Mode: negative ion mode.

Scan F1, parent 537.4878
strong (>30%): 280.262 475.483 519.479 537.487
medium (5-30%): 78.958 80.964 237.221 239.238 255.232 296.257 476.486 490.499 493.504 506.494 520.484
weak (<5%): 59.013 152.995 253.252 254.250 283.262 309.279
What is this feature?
C34H65O4-; most likely C34H66O4 as [M-H]-. No structure assigned.

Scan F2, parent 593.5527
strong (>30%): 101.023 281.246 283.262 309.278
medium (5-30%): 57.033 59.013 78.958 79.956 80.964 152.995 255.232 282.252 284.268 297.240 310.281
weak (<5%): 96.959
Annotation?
Low-mass fragments fit 101.023 C4H5O3-, 59.013 C2H3O2-, 57.033 C3H5O-. Ranked ion formulas (unconfirmed): C38H73O4- 0.34. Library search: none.

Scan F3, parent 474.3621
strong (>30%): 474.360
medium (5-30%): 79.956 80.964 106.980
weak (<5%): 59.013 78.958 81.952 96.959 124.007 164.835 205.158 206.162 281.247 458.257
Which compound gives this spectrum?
[M-H]- of C26H53NO4S; a weak lead is N-tetracosanoyl-taurine, CCCCCCCCCCCCCCCCCCCCCCCC(=O)NCCS(=O)(=O)O or something close to it. Class: Fatty Acyls.
Ranked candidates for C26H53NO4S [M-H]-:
- 0.63 N-tetracosanoyl-taurine, CCCCCCCCCCCCCCCCCCCCCCCC(=O)NCCS(=O)(=O)O
- 0.37 none of these
Peak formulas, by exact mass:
- m/z 474.360 C26H52NO4S- precursor
- m/z 281.247 C18H33O2-
- m/z 205.158 C14H21O-
- m/z 124.007 C2H6NO3S-
- m/z 106.980 C2H3O3S-
- m/z 96.959 HO4S-
- m/z 80.964 HO3S-
- m/z 59.013 C2H3O2-

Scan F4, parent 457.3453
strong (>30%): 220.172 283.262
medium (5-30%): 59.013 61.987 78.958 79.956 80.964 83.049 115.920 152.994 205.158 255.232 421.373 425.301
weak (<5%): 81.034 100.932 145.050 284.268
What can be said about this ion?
The ion is C27H50ClO3-. This ion alone may not settle the call. Some main peaks are unassigned, so the spectrum may be mixed.

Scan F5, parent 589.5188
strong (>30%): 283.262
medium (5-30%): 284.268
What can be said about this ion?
C36H70NaO4-; most likely C36H72O4 as [M+Na-2H]-. No structure assigned. This ion alone may not settle the call.
Peak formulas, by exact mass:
- m/z 283.262 C18H35O2-

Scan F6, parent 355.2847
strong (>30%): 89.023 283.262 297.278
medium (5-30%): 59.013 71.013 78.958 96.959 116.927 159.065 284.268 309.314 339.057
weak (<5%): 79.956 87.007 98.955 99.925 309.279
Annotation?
[M-H]- of C21H40O4; a weak lead is FAHFA 18:0/3:0, CCCCCCCCCCCCCCCCCC(=O)OC(C)C(=O)O or something close to it. Class: Fatty Acyls.
Ranked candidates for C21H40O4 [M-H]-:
- 0.42 FAHFA 18:0/3:0, CCCCCCCCCCCCCCCCCC(=O)OC(C)C(=O)O
- 0.58 none of these
Peak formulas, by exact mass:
- m/z 309.279 C20H37O2- (CH2O2 lost)
- m/z 297.278 C19H37O2- (C2H2O2 lost)
- m/z 283.262 C18H35O2- (C3H4O2 lost)
- m/z 159.065 C7H11O4-
- m/z 89.023 C3H5O3-
- m/z 87.007 C3H3O3-
- m/z 71.013 C3H3O2-
- m/z 59.013 C2H3O2-

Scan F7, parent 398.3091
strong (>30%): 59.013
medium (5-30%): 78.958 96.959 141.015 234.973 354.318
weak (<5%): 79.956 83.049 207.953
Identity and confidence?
Tentative composition C23H44NO2S-.
Peak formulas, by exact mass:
- m/z 354.318 C22H44NS- (CO2 lost)
- m/z 83.049 C5H7O-
- m/z 59.013 C2H3O2-

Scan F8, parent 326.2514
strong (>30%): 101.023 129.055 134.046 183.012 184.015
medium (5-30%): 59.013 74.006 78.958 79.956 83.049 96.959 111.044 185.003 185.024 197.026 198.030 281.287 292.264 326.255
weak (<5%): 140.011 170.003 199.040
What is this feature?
Low-mass fragments fit 101.023 C4H5O3-, 83.049 C5H7O-, 59.013 C2H3O2-. No formula scored well. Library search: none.

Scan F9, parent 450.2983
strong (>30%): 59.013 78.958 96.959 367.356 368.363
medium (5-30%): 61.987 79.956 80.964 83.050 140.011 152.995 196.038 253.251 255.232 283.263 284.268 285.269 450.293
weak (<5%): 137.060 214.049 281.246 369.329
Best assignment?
Tentative composition C22H45NO6P-.

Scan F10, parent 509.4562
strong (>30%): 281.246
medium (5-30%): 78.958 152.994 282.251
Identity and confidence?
C32H61O4-; most likely C32H62O4 as [M-H]-. No structure assigned.
Peak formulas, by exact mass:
- m/z 281.246 C18H33O2-

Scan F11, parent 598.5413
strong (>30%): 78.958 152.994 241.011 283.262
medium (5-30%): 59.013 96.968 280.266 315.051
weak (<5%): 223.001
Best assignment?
Tentative composition C36H72NO5-. Some main peaks are unassigned, so the spectrum may be mixed.

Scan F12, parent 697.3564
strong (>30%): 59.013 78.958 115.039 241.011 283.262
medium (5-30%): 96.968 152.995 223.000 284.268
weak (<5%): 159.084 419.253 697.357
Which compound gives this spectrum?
A weak lead: PI 23:1;O, C32H59O14P, [M-H]-.
Peak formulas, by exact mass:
- m/z 697.357 C32H58O14P- precursor
- m/z 419.253 C21H40O6P-
- m/z 283.262 C18H35O2-
- m/z 223.000 C6H8O7P-
- m/z 152.995 C3H6O5P-
- m/z 115.039 C5H7O3-
- m/z 96.968 H2O4P-
- m/z 78.958 O3P-
- m/z 59.013 C2H3O2-

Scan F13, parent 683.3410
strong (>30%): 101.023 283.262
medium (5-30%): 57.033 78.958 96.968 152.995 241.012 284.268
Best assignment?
Low-mass fragments fit 101.023 C4H5O3-, 57.033 C3H5O-. No formula scored well. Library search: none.

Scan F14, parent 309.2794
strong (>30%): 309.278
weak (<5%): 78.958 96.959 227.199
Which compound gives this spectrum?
C20H37O2-; most likely C20H38O2 as [M-H]-. No structure assigned.

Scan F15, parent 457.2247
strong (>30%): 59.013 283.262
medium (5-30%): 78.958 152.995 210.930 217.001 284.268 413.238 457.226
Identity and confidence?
Tentative composition C23H37O7S-.

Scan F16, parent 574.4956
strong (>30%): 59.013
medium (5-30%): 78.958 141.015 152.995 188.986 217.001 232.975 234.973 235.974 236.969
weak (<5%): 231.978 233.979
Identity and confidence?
Tentative composition C33H69NO4P-.

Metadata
Study organism: Rattus norvegicus
MS platform: Thermo Q Exactive HF-X Orbitrap
Preparation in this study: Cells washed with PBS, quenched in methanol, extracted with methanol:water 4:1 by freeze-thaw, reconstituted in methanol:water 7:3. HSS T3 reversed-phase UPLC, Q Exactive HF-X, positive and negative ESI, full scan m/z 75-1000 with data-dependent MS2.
Method: negative ion mode, reversed phase HSS T3
Sample metadata: material: Rat H9C2 cell line; chromatography: Reversed phase; ACQUITY UPLC HSS T3 (100 x 2.1mm,1.8um)
Project: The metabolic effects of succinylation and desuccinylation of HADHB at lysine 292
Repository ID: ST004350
